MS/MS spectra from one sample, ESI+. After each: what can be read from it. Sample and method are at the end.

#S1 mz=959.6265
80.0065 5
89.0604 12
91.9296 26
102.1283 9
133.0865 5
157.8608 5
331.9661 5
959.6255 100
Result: Small ions: 102.1283 C6H16N+, 89.0604 C4H9O2+. RT 2.8 min.

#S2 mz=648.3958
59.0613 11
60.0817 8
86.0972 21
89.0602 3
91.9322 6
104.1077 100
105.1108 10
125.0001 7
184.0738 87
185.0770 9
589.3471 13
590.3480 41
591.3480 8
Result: Small ions: 104.1077 C5H14NO+, 86.0972 C5H12N+, 60.0817 C3H10N+, 59.0613 C2H7N2+. RT 3.2 min.

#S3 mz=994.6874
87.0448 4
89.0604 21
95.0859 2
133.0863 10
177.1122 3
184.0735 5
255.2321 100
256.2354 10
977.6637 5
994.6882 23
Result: Tentatively CCCCCCCCCCCCCC(=O)OCCOCCOCCOCCOCCOCCOCCOCCOCCOCCOCCOCCOCCOCCOCCOCCOCCO or a related isomer (C48H96O19, [M+NH4]+). Estimated probability 0.68. RT 3.6 min.
Ranked candidates for C48H96O19 [M+NH4]+: CCCCCCCCCCCCCC(=O)OCCOCCOCCOCCOCCOCCOCCOCCOCCOCCOCCOCCOCCOCCOCCOCCOCCO (0.68) | something else (0.32)
Annotated peaks: 994.6882 = precursor | 977.6637 = C48H97O19+ | 255.2321 = C16H31O2+ | 133.0863 = C6H13O3+ | 89.0604 = C4H9O2+

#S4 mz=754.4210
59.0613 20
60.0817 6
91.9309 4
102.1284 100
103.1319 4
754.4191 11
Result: Small ions: 102.1284 C6H16N+, 60.0817 C3H10N+, 59.0613 C2H7N2+. RT 3.6 min.

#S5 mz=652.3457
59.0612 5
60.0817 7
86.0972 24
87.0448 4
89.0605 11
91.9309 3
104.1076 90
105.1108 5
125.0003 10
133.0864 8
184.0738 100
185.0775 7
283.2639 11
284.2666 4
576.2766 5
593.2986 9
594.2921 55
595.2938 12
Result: Small ions: 104.1076 C5H14NO+, 89.0605 C4H9O2+, 86.0972 C5H12N+, 60.0817 C3H10N+. RT 3.8 min.

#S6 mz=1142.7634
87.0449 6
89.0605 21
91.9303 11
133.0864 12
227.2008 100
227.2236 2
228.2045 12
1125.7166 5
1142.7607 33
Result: Small ions: 89.0605 C4H9O2+, 87.0449 C4H7O2+. RT 2.6 min.

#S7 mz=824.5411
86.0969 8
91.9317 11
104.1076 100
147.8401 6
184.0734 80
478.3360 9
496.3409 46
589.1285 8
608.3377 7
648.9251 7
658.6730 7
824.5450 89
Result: Ion formula probably C45H79NO10P+. Estimated probability 0.71. RT 3.8 min.
Ranked candidates: CCCCCC(=O)OCC(COP(=O)([O-])OCC[N+](C)(C)C)OC(=O)CCC(=O)OC1CCC2(C)C(=CCC3C2CCC2(C)C(C(C)CCCC(C)C)CCC32)C1 as [M+H]+ (0.17) | CCCCCC(=O)OC(COC(=O)CCC(=O)OC1CCC2(C)C(=CCC3C2CCC2(C)C(C(C)CCCC(C)C)CCC32)C1)COP(=O)([O-])OCC[N+](C)(C)C as [M+H]+ (0.06) | PC(DiMe(9,3)/MonoMe(9,5)), CCCCCc1cc(C)c(CCCCCCCCC(=O)OC(COC(=O)CCCCCCCCc2oc(CCC)c(C)c2C)COP(=O)(O)OCC[N+](C)(C)C)o1 as [M]+ (0.04) | PC(MonoMe(9,5)/DiMe(9,3)), CCCCCc1cc(C)c(CCCCCCCCC(=O)OCC(COP(=O)(O)OCC[N+](C)(C)C)OC(=O)CCCCCCCCc2oc(CCC)c(C)c2C)o1 as [M]+ (0.04) | something else (0.69)
Annotated peaks: 824.5450 = precursor | 608.3377 = C32H51NO8P+ | 496.3409 = C24H51NO7P+ | 184.0734 = C5H15NO4P+ | 104.1076 = C5H14NO+ | 86.0969 = C5H12N+

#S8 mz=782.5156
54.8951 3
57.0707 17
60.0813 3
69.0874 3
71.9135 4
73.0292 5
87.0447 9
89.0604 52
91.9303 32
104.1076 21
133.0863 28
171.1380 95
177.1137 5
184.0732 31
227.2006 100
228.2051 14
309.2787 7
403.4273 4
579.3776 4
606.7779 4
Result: Small ions: 104.1076 C5H14NO+, 89.0604 C4H9O2+, 87.0447 C4H7O2+, 73.0292 C3H5O2+, 57.0707 C4H9+. RT 3.9 min.

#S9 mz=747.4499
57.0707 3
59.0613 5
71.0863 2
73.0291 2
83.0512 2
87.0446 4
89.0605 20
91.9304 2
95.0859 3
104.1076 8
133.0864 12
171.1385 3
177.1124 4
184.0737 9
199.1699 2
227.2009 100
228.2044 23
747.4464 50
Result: Ion C36H68NaO14+, likely [M+Na]+ of C36H68O14; structure open. Another ion of the same compound would help confirm this. Estimated probability 0.81. RT 2.9 min.
Annotated peaks: 747.4464 = precursor | 227.2009 = C14H27O2+ | 133.0864 = C6H13O3+ | 89.0605 = C4H9O2+

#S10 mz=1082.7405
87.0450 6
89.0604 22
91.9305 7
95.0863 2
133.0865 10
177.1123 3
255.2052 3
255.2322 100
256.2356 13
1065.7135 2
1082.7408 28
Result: Small ions: 89.0604 C4H9O2+, 87.0450 C4H7O2+. RT 3.5 min.

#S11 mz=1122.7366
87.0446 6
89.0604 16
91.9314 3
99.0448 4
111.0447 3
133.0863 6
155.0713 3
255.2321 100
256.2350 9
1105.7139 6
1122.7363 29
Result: Small ions: 89.0604 C4H9O2+, 87.0446 C4H7O2+. RT 3.4 min.

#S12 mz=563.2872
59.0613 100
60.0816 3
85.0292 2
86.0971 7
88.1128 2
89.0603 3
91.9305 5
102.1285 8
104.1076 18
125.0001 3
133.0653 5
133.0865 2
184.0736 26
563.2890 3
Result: Small ions: 104.1076 C5H14NO+, 102.1285 C6H16N+, 86.0971 C5H12N+, 59.0613 C2H7N2+. RT 2.8 min.

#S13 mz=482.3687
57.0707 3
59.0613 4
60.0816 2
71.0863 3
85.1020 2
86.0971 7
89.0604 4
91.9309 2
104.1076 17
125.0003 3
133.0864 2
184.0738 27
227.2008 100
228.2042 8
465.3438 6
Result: Tentatively CCCCCCCCCCCC(=O)OCCOCCOCCOCCOCCOCCO or a related isomer (C24H48O8, [M+NH4]+). Class: Fatty Acyls. Estimated probability 0.65. RT 3.2 min.
Ranked candidates for C24H48O8 [M+NH4]+: CCCCCCCCCCCC(=O)OCCOCCOCCOCCOCCOCCO (0.65) | something else (0.35)
Annotated peaks: 465.3438 = C24H49O8+ | 227.2008 = C14H27O2+ | 184.0738 = C9H12O4+• | 89.0604 = C4H9O2+

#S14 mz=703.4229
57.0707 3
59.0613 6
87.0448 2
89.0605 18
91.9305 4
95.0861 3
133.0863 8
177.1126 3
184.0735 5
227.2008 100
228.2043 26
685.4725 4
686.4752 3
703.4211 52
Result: Small ions: 89.0605 C4H9O2+, 59.0613 C2H7N2+. RT 2.9 min.

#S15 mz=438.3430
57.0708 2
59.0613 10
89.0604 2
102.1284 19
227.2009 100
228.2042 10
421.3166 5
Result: Likely CCCCCCCCCCCC(=O)OCCOCCOCCOCCOCCO or a close isomer (C22H44O7, [M+NH4]+). Estimated probability 0.76. RT 3.3 min.
Ranked candidates for C22H44O7 [M+NH4]+: CCCCCCCCCCCC(=O)OCCOCCOCCOCCOCCO (0.76) | something else (0.24)
Annotated peaks: 421.3166 = C22H45O7+ | 227.2009 = C14H27O2+

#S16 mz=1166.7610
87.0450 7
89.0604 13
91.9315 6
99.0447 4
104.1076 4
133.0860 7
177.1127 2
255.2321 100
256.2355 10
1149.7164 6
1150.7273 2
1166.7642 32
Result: Small ions: 89.0604 C4H9O2+, 87.0450 C4H7O2+. RT 3.4 min.

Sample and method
Sample origin: Homo sapiens
MS platform: Q-Exactive
Preparation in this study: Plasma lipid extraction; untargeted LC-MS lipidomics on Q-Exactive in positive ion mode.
Method: positive mode LC-MS, Q-Exactive
Material: plasma
Clinical group: normal control
Project: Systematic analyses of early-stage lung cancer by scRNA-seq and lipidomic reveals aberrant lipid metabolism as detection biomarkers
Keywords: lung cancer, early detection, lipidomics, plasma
